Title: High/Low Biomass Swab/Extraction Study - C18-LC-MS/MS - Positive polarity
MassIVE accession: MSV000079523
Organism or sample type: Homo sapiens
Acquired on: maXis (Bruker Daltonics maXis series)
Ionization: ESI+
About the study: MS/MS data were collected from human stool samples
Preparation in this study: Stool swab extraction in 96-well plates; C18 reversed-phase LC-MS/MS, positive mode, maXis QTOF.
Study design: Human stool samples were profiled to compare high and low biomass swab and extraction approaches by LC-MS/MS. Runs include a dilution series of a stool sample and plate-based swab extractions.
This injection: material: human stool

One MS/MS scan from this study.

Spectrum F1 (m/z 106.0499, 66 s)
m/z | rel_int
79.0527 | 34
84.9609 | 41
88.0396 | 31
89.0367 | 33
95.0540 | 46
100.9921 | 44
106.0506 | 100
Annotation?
Best ion formula, uncertain: C3H8NO3+.
